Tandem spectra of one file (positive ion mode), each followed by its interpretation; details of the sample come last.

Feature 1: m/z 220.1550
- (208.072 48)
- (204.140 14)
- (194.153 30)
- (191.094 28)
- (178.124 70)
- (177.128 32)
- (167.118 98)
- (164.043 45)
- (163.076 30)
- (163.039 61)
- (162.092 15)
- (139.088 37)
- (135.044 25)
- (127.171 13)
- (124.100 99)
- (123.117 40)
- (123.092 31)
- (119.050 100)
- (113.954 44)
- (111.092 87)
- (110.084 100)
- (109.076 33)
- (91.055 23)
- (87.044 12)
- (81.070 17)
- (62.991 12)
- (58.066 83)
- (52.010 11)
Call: Best ion formula, uncertain: C10H22NO4+. This scan alone may not settle the call. Much of the strong signal is not assigned to this ion. Retention 12.0 min.

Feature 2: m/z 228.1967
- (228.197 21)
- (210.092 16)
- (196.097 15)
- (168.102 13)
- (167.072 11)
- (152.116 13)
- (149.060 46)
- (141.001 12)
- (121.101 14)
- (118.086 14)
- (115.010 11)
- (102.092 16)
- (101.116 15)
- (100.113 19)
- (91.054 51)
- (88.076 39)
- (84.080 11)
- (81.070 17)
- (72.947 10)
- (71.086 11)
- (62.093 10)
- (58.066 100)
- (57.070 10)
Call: Best ion formula, uncertain: C13H26NO2+. Confidence 0.56. Retention 12.2 min.
Peak formulas, by exact mass: 228.197 = precursor | 121.101 = C9H13+ | 118.086 = C5H12NO2+ | 102.092 = C5H12NO+ | 100.113 = C6H14N+ | 91.054 = C7H7+ | 88.076 = C4H10NO+ | 84.080 = C5H10N+ | 81.070 = C6H9+ | 71.086 = C5H11+ | 58.066 = C3H8N+ | 57.070 = C4H9+

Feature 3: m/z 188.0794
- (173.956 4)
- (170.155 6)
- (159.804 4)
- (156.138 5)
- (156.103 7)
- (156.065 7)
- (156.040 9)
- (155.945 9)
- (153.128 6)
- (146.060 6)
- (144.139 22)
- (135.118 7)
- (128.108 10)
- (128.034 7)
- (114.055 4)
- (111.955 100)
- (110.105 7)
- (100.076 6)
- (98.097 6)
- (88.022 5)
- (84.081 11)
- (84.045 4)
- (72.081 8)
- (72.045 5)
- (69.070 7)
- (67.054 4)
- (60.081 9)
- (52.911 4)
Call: Low-mass fragments fit 128.034 C5H6NO3+, 84.081 C5H10N+, 72.081 C4H10N+, 72.045 C3H6NO+, 69.070 C5H9+. Retention 12.2 min.

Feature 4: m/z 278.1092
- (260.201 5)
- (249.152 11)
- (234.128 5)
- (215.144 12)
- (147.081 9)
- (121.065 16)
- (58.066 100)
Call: Low-mass fragments fit 58.066 C3H8N+. Retention 12.7 min.

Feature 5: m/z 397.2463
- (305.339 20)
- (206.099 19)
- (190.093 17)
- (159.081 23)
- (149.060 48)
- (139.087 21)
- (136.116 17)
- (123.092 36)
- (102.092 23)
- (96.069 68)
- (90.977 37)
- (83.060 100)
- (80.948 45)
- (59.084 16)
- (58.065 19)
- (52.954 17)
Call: Low-mass fragments fit 139.087 C7H11N2O+, 123.092 C7H11N2+, 83.060 C4H7N2+, 58.065 C3H8N+. Retention 11.9 min.

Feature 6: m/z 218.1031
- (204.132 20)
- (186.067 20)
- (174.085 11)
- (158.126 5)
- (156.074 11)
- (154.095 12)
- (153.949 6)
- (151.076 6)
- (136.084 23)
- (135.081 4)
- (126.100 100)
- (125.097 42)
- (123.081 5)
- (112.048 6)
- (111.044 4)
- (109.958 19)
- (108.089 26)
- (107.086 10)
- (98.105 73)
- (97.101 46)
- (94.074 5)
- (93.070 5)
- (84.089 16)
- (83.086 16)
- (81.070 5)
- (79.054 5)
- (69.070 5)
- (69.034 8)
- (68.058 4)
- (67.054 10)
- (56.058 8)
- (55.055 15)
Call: Low-mass fragments fit 83.086 C6H11+, 69.034 C4H5O+, 67.054 C5H7+, 55.055 C4H7+. Retention 12.0 min.

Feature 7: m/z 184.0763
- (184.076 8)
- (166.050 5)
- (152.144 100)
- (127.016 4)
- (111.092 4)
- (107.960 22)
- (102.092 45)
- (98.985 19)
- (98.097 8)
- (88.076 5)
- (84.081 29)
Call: Low-mass fragments fit 88.076 C4H10NO+. Retention 12.2 min.

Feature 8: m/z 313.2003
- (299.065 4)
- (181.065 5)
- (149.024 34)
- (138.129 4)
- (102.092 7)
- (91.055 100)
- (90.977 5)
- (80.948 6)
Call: Low-mass fragments fit 102.092 C5H12NO+, 91.055 C7H7+. Commonly read as 91.055 (benzyl or tropylium), though other structures fit. Retention 12.1 min.

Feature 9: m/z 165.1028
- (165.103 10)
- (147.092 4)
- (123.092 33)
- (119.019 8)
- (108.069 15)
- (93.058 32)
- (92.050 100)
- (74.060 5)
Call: Likely N-methyl-N'-phenylacetohydrazide, CC(=O)N(C)Nc1ccccc1 or a close isomer (C9H12N2O, [M+H]+). Likely class: Benzene and substituted derivatives. Confidence 0.72. Retention 12.3 min.
Possible structures for C9H12N2O [M+H]+ (probability): N-methyl-N'-phenylacetohydrazide, CC(=O)N(C)Nc1ccccc1 (43%) | not listed (57%)
Peak formulas, by exact mass: 165.103 = precursor | 147.092 = C9H11N2+ loss of H2O | 123.092 = C7H11N2+ loss of C2H2O | 108.069 = C6H8N2+• | 93.058 = C6H7N+• | 92.050 = C6H6N+ loss of C3H7NO | 74.060 = C3H8NO+ loss of C6H5N

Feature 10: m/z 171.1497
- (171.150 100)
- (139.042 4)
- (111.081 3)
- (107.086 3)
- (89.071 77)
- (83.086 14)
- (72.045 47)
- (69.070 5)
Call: [M+H]+ of C9H18N2O; best candidate, uncertain: 3-Cyclohexyl-1,1-dimethylurea, CN(C)C(=O)NC1CCCCC1. Confidence 0.64. Retention 12.3 min.
Possible structures for C9H18N2O [M+H]+ (probability): 3-Cyclohexyl-1,1-dimethylurea, CN(C)C(=O)NC1CCCCC1 (64%) | not listed (36%)
Peak formulas, by exact mass: 171.150 = precursor | 111.081 = C7H11O+ loss of C2H8N2 | 107.086 = C8H11+ loss of CH8N2O | 89.071 = C3H9N2O+ loss of C6H10 | 83.086 = C6H11+ loss of C3H8N2O | 72.045 = C3H6NO+ loss of C6H13N | 69.070 = C5H9+

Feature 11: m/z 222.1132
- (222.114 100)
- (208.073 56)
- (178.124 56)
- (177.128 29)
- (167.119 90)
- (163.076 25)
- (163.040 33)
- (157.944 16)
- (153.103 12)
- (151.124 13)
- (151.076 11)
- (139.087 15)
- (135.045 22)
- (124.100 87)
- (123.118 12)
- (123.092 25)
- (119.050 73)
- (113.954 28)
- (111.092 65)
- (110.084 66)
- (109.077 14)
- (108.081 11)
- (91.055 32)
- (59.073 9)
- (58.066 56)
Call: Composition C12H16NO3+; not identified further. This scan alone may not settle the call. Retention 11.8 min.

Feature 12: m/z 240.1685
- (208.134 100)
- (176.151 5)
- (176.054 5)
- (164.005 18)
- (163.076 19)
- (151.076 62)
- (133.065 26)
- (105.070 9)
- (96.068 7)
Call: Unassigned. Retention 12.5 min.

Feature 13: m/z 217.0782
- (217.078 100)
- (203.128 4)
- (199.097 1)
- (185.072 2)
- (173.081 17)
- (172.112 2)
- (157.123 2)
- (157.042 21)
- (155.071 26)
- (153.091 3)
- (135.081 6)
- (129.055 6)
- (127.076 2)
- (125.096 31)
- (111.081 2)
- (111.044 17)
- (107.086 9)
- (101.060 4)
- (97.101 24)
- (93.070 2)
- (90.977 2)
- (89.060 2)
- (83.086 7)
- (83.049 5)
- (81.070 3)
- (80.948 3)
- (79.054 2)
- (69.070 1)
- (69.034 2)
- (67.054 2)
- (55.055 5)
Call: Best ion formula, uncertain: C13H14OP+. This spectrum alone may not be enough to confirm it. Retention 12.6 min.

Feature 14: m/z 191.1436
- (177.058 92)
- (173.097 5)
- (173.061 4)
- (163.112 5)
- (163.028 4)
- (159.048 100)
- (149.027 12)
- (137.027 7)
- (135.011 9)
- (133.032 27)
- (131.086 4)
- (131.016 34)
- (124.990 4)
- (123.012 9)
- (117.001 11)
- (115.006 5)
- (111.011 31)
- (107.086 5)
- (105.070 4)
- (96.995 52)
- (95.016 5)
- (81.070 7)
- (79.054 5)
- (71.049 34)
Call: Best ion formula, uncertain: C13H19O+. Much of the strong signal is not assigned to this ion. Retention 12.4 min.

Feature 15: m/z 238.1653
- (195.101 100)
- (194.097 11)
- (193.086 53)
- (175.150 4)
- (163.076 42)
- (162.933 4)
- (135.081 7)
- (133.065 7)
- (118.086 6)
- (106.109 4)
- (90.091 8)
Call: Best ion formula, uncertain: C10H24NO5+. This ion alone may not settle the call. Much of the strong signal is not assigned to this ion. Retention 12.0 min.

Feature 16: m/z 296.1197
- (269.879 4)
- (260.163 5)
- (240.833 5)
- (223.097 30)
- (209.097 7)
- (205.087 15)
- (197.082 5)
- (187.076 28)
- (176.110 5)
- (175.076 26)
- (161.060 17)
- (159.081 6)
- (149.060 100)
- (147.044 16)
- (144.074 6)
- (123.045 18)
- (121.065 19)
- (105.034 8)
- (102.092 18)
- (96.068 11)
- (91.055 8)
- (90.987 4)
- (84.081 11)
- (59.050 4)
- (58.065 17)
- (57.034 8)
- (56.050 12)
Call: Low-mass fragments fit 91.055 C7H7+, 84.081 C5H10N+, 58.065 C3H8N+, 57.034 C3H5O+, 56.050 C3H6N+. Retention 12.2 min.

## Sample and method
Acquired on: Q Exactive
Preparation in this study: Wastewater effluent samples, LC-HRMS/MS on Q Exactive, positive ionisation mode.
Method: positive mode LC-MS/MS Q Exactive
Material: wastewater effluent
Dataset: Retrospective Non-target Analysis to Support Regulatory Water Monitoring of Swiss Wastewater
